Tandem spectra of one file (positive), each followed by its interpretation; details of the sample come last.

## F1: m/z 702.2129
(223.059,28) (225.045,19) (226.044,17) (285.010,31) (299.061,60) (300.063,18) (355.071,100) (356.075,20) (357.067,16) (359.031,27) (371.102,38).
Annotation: Likely siloxane background ion. (p = 0.95). Eluted at 600 s.

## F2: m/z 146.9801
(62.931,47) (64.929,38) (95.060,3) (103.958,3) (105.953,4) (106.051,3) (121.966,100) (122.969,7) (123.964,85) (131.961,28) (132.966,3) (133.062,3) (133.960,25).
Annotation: Likely inorganic or metal-containing ion. (p = 0.80). Eluted at 788 s.

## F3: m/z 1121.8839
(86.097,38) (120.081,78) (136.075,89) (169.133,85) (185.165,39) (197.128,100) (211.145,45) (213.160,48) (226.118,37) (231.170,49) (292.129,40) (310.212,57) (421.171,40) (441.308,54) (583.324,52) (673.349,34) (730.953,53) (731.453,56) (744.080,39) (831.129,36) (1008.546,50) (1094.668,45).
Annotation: Fragments with one fitting formula: 136.075 C8H10NO+, 120.081 C8H10N+, 86.097 C5H12N+. No confident formula. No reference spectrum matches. Eluted at 310 s.

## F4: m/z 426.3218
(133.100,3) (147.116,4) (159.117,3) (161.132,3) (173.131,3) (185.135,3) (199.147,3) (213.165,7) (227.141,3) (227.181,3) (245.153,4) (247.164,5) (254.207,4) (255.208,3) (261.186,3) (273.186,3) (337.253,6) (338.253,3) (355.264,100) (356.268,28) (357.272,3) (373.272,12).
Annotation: Candidate ion formulas, none certain: C24H44NO5+ (32% of fragment height). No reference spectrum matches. Eluted at 342 s.

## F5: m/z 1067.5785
(86.097,30)[C5H12N+] (120.081,100)[C8H10N+] (129.102,39)[C6H13N2O+] (136.076,77)[C8H10NO+] (169.133,56)[C9H17N2O+] (183.150,41)[C10H19N2O+] (197.129,57)[C10H17N2O2+] (201.124,28)[C9H17N2O3+] (211.144,33)[C11H19N2O2+] (216.098,33) (217.133,68)[C13H17N2O+] (226.119,43)[C10H16N3O3+] (226.155,40)[C11H20N3O2+] (231.171,34)[C11H23N2O3+] (245.128,40)[C14H17N2O2+] (292.130,34) (296.159,32)[C12H20N6O3+•] (326.173,27)[C16H20N7O+] (340.162,37) (367.233,36) (395.229,36) (1032.611,35).
Annotation: [M+H]+ of C52H78N10O14; a weak lead is CCC(C)C(NC(=O)C(CCC(N)=O)NC(=O)C1CCCN1C(=O)C(Cc1ccccc1)NC(=O)C(CO)NC(=O)C(CC(C)C)NC(=O)C(CO)NC(=O)C(CC(C)C)NC(=O)C(N)Cc1ccc(O)cc1)C(=O)O or something close to it. (p = 0.52). Eluted at 326 s.

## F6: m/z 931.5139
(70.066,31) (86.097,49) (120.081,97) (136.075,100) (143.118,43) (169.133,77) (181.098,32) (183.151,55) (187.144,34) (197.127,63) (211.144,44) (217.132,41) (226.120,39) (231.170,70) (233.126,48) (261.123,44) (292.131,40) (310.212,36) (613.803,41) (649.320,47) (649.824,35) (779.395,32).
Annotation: Fragments with one fitting formula: 143.118 C7H15N2O+, 120.081 C8H10N+, 86.097 C5H12N+. No confident formula. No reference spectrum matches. Eluted at 318 s.

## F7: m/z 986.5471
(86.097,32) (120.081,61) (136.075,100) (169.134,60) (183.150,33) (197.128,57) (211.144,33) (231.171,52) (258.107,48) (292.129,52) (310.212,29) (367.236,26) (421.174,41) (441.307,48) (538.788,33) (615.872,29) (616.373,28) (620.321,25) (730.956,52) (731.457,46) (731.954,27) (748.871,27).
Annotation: Fragments with one fitting formula: 169.134 C9H17N2O+, 136.075 C8H10NO+, 120.081 C8H10N+. No confident formula. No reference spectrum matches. Eluted at 323 s.

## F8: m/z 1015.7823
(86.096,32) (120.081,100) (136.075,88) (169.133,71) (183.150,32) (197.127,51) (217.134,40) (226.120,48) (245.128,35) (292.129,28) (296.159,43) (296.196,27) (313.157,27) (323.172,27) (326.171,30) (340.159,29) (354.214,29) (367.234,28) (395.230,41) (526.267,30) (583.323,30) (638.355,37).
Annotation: Fragments with one fitting formula: 169.133 C9H17N2O+, 136.075 C8H10NO+, 120.081 C8H10N+, 86.096 C5H12N+. No confident formula. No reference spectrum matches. Eluted at 310 s.

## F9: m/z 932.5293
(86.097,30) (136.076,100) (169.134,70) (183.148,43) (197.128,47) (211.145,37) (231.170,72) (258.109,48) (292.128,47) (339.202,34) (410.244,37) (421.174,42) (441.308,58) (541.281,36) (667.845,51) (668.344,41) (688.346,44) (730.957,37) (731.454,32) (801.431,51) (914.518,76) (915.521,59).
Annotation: Precursor loses H2O to 914.518. Fragments with one fitting formula: 169.134 C9H17N2O+, 136.076 C8H10NO+. No confident formula. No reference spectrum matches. Eluted at 326 s.

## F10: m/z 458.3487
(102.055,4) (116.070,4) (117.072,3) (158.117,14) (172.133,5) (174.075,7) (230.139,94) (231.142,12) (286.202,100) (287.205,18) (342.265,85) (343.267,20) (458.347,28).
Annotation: Fragments with one fitting formula: 158.117 C8H16NO2+. Candidate ion formulas, none certain: C25H48NO6+ (70% of fragment height). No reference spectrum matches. Eluted at 442 s.

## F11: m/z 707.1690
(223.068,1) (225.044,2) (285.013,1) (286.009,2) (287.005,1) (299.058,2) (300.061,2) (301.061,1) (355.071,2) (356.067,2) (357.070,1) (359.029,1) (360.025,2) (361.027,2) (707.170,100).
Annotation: Likely siloxane background ion. This scan alone may not settle the call. (p = 0.93). Eluted at 600 s.

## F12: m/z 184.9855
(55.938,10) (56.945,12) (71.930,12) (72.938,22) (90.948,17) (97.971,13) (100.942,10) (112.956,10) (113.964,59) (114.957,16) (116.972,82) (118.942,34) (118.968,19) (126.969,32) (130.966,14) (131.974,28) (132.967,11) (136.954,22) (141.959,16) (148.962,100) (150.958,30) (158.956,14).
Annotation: Likely inorganic or metal-containing ion. (p = 0.80). Eluted at 796 s.

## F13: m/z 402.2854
(158.118,4) (172.133,10)[C9H18NO2+] (174.075,5) (230.139,20)[C11H20NO4+] (231.143,3) (286.201,100)[C15H28NO4+] (287.205,14) (288.209,2) (402.286,8)[C21H40NO6+ (precursor)].
Annotation: [M+H]+ of C21H39NO6; best candidate, uncertain: butyl 3-[bis(3-butoxy-3-oxopropyl)amino]propanoate, CCCCOC(=O)CCN(CCC(=O)OCCCC)CCC(=O)OCCCC. (p = 0.54). Eluted at 373 s.
Chance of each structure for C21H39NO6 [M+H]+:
- 54% butyl 3-[bis(3-butoxy-3-oxopropyl)amino]propanoate, CCCCOC(=O)CCN(CCC(=O)OCCCC)CCC(=O)OCCCC
- 9% CC(C)COC(=O)CCN(CCC(=O)OCC(C)C)CCC(=O)OCC(C)C
- 37% not listed

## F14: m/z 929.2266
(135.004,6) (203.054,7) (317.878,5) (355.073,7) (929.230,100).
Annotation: Likely siloxane background ion. This scan alone may not settle the call. (p = 0.93). Eluted at 682 s.

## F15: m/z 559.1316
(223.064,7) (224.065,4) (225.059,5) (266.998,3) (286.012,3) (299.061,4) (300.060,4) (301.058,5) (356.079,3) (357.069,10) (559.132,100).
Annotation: Likely siloxane background ion. This scan alone may not settle the call. (p = 0.93). Eluted at 535 s.

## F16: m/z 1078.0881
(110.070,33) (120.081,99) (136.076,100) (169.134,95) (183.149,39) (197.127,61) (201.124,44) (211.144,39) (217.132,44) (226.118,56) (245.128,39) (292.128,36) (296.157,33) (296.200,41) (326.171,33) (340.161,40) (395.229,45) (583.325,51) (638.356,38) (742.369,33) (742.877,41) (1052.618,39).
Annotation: Fragments with one fitting formula: 169.134 C9H17N2O+, 136.076 C8H10NO+, 120.081 C8H10N+. No confident formula. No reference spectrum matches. Eluted at 313 s.

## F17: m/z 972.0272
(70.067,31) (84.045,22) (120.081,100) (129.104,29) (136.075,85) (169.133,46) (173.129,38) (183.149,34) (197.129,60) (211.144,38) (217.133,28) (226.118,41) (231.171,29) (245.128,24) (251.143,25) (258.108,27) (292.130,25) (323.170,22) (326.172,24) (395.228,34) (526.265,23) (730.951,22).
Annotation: Fragments with one fitting formula: 173.129 C8H17N2O2+, 169.133 C9H17N2O+, 120.081 C8H10N+. No confident formula. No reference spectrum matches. Eluted at 317 s.

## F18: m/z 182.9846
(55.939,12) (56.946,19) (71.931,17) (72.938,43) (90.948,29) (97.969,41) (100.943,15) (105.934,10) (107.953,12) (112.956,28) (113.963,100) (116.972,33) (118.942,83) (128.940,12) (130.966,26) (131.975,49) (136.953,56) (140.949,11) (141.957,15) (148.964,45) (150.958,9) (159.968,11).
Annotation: Likely inorganic or metal-containing ion. (p = 0.80). Eluted at 799 s.

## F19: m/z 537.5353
(135.003,2) (281.296,17)[C18H37N2+] (282.279,100)[C18H36NO+] (283.283,18) (299.306,20)[C18H39N2O+] (300.310,6).
Annotation: [M+H]+ of C34H68N2O2; a weak lead is N-[2-(hexadecanoylamino)ethyl]hexadecanamide, CCCCCCCCCCCCCCCC(=O)NCCNC(=O)CCCCCCCCCCCCCCC or something close to it. Likely class: Fatty Acyls. (p = 0.68). Eluted at 717 s.
Chance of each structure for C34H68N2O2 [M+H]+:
- 68% N-[2-(hexadecanoylamino)ethyl]hexadecanamide, CCCCCCCCCCCCCCCC(=O)NCCNC(=O)CCCCCCCCCCCCCCC
- 32% not listed

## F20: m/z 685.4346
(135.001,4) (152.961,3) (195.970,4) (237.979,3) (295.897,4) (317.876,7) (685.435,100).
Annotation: The ion is C42H63NaO4P+. This ion alone may not settle the call. Eluted at 704 s.

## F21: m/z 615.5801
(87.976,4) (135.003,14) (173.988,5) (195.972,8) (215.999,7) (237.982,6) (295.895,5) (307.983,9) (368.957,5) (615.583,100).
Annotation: Likely inorganic or metal-containing ion. (p = 0.80). Eluted at 707 s.

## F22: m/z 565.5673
(135.002,11) (195.971,6) (253.930,4) (281.296,17)[C18H37N2+] (282.280,100) (283.283,20) (299.306,26)[C18H39N2O+] (300.309,6) (309.327,7)[C20H41N2+] (310.310,95)[C20H40NO+] (311.314,19) (327.337,25)[C20H43N2O+] (328.340,6) (565.565,7)[C36H73N2O2+ (precursor)].
Annotation: Likely formula C36H72N2O2 ([M+H]+, ion C36H73N2O2+). Likely class: Fatty Acyls. (p = 0.99). Eluted at 784 s.
Chance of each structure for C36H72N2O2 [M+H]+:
- 59% N-[2-(hexadecanoylamino)ethyl]octadecanamide, CCCCCCCCCCCCCCCCCC(=O)NCCNC(=O)CCCCCCCCCCCCCCC
- 41% not listed

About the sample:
Species: Bos taurus (cow) with fermenting bacteria
Acquired on: maXis
This injection: brand: Oikos; method: C18 reverse phase, positive ESI, maXis Impact; extract: ethanol-water (19:1); material: yogurt
Dataset: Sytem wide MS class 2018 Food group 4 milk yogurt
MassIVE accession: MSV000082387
